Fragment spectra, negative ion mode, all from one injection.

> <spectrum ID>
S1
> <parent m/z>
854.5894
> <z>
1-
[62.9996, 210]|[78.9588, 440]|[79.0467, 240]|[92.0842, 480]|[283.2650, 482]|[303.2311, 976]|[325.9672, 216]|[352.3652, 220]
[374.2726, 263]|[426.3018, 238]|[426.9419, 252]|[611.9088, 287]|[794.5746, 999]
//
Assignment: Tentative composition C47H85NO10P-. Retention time: 791 s. Energy setting: 40.

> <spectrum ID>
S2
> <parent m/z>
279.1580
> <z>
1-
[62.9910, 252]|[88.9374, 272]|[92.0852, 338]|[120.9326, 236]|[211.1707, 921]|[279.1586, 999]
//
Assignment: Composition C14H24NaO4-; not identified further. Another ion of the same compound would help confirm this. Retention time: 719 s. Energy setting: 40.

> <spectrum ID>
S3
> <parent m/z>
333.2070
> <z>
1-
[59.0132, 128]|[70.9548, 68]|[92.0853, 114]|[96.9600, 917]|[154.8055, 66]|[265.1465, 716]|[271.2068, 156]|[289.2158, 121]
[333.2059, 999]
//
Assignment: Fragments: 271.2068 C19H27O-, 59.0132 C2H3O2-. Tentative composition C20H29O4-. Retention time: 785 s. Energy setting: 40.

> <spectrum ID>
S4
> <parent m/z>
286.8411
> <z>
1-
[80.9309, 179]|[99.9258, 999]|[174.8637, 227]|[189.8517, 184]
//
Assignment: Likely inorganic or metal-containing ion. Retention time: 799 s. Energy setting: 40.

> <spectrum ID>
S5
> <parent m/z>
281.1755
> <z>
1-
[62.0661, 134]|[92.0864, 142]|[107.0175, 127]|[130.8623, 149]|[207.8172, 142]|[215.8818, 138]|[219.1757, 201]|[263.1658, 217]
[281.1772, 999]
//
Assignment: Precursor loses H2O to 263.1658. Tentative composition C16H25O4-. Retention time: 730 s. Energy setting: 40.

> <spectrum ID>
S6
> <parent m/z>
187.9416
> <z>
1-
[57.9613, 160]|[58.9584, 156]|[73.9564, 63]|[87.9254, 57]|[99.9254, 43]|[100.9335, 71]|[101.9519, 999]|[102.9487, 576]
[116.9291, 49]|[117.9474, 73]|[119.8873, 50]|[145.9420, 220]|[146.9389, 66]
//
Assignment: Likely inorganic or metal-containing ion. Retention time: 835 s. Energy setting: 40.

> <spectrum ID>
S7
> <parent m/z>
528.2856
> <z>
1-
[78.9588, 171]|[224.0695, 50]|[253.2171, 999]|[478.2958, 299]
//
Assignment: Tentatively the lipid LPC 16:1 (C24H48NO7P, [M+Cl]-). Retention time: 769 s. Energy setting: 40.

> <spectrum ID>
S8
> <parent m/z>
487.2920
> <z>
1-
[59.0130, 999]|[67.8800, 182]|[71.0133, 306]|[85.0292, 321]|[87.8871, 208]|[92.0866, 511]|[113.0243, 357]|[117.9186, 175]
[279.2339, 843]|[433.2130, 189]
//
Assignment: No formula scored well. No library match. Retention time: 836 s. Energy setting: 40.

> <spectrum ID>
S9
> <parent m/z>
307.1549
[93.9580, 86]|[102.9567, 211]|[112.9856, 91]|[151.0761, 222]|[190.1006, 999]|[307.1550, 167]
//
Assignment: Tentative composition C17H23O5-. Retention time: 715 s. Energy setting: 40.
Chance of each structure for C17H24O5 [M-H]-: 0.37 COCCCOc1cc(C=C(C(=O)O)C(C)C)ccc1OC | 0.63 other

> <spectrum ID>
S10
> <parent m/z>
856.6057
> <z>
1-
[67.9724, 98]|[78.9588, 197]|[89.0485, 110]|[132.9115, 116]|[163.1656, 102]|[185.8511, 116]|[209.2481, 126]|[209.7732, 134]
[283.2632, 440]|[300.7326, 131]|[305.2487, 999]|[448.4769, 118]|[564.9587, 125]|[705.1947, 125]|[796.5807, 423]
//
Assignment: Fragments: 305.2487 C20H33O2-, 78.9588 O3P-. Ion C47H87NO10P-, likely [M+HCOO]- of C46H86NO8P; structure open. Retention time: 832 s. Energy setting: 40.

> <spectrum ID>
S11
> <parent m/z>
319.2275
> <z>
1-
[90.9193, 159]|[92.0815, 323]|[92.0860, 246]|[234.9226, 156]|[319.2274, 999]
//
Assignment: Tentative composition C20H31O3-. Retention time: 795 s. Energy setting: 40.

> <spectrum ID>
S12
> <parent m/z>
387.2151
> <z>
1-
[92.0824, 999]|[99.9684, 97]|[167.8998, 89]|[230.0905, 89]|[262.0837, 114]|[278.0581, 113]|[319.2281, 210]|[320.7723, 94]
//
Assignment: Tentative composition C21H32NaO5-. Another ion of the same compound would help confirm this. Some main peaks are unassigned, so the spectrum may be mixed. Retention time: 836 s. Energy setting: 40.

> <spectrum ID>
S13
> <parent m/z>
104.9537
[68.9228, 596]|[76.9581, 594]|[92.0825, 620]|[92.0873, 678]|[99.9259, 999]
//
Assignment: Likely inorganic or metal-containing ion. Retention time: 754 s. Energy setting: 40.

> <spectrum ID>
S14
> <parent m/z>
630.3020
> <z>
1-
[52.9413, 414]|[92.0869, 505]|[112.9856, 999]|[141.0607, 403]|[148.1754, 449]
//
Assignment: Tentative composition C28H50NNaO11P-. Another ion of the same compound would help confirm this. Retention time: 761 s. Energy setting: 40.

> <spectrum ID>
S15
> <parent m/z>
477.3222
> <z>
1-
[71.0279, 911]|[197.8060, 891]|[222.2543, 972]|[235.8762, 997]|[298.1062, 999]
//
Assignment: Tentative composition C28H45O6-. Some main peaks are unassigned, so the spectrum may be mixed. Retention time: 713 s. Energy setting: 40.

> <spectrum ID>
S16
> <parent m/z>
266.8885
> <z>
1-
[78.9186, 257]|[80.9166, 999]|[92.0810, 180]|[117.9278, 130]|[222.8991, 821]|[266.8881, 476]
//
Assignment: Likely inorganic or metal-containing ion. Retention time: 733 s. Energy setting: 40.

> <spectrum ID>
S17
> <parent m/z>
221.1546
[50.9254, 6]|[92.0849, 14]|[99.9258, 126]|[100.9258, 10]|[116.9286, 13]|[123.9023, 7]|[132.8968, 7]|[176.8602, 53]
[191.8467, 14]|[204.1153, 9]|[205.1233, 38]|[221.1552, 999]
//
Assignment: Ion C14H21O2-, likely [M-H]- of C14H22O2; structure open. Retention time: 840 s. Energy setting: 40.

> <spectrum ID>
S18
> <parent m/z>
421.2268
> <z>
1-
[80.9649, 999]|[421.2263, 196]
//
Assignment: Ion C20H37O7S-, likely [M-H]- of C20H38O7S; structure open. Likely class: Fatty Acyls. Retention time: 827 s. Energy setting: 40.
Chance of each structure for C20H38O7S [M-H]-: 0.48 Docusate, CCCCC(CC)COC(=O)CC(C(=O)OCC(CC)CCCC)S(=O)(=O)O | 0.11 1,4-dioctoxy-1,4-dioxobutane-2-sulfonic acid, CCCCCCCCOC(=O)CC(C(=O)OCCCCCCCC)S(=O)(=O)O | 0.03 1,4-di(octan-3-yloxy)-1,4-dioxobutane-2-sulfonic acid, CCCCCC(CC)OC(=O)CC(C(=O)OC(CC)CCCCC)S(=O)(=O)O | 0.38 other

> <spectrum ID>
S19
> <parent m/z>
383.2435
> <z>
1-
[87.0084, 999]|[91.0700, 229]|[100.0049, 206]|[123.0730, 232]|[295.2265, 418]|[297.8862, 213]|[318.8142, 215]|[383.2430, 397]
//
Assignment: Tentative composition C21H35O6-. Retention time: 806 s. Energy setting: 40.

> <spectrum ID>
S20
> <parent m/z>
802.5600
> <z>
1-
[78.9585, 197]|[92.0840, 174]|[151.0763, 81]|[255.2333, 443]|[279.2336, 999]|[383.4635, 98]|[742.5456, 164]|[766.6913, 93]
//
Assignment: Ion C43H81NO10P-, likely [M+HCOO]- of C42H80NO8P; structure open. Likely class: Glycerophospholipids. Retention time: 793 s. Energy setting: 40.

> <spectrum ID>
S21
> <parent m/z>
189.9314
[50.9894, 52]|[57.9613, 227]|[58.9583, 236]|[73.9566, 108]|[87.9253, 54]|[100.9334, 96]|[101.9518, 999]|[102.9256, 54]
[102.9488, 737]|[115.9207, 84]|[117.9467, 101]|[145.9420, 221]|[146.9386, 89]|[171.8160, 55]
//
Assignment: Likely inorganic or metal-containing ion. Retention time: 854 s. Energy setting: 40.

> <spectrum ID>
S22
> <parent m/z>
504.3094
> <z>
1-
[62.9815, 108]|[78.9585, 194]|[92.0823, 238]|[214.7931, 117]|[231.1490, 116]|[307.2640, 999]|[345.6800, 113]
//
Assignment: Tentatively the lipid LPE 20:2 (C25H48NO7P, [M-H]-). Retention time: 835 s. Energy setting: 40.

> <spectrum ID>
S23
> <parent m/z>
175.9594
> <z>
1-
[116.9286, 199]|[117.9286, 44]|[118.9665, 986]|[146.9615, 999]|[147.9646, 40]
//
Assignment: Likely inorganic or metal-containing ion. Retention time: 766 s. Energy setting: 40.

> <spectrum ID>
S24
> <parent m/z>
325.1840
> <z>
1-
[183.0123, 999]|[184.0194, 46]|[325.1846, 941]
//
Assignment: [M-H]- of C18H30O3S; a weak lead is 4-dodecan-6-ylbenzenesulfonic acid, CCCCCCC(CCCCC)c1ccc(S(=O)(=O)O)cc1 or something close to it. Likely class: Benzene and substituted derivatives. Retention time: 853 s. Energy setting: 40.
Chance of each structure for C18H30O3S [M-H]-: 0.30 4-dodecan-3-ylbenzenesulfonic acid, CCCCCCCCCC(CC)c1ccc(S(=O)(=O)O)cc1 | 0.09 4-dodecan-2-ylbenzenesulfonic acid, CCCCCCCCCCC(C)c1ccc(S(=O)(=O)O)cc1 | 0.03 4-dodecan-6-ylbenzenesulfonic acid, CCCCCCC(CCCCC)c1ccc(S(=O)(=O)O)cc1 | 0.03 4-(4,6,8-trimethylnonan-3-yl)benzenesulfonic acid, CCC(c1ccc(S(=O)(=O)O)cc1)C(C)CC(C)CC(C)C | 0.55 other

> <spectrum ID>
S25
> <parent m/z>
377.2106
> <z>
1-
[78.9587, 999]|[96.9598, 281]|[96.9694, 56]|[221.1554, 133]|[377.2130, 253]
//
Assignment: Formula candidates: C18H34O6P- 0.14. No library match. Retention time: 727 s. Energy setting: 40.

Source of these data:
Organism or sample type: Canis lupus familiaris
MS platform: Thermo Q Exactive Orbitrap
Material: serum
Sample: chromatography: Reversed phase; ACE Excel 2 C18-PFP (100 x 2.1mm, 2um)
Study: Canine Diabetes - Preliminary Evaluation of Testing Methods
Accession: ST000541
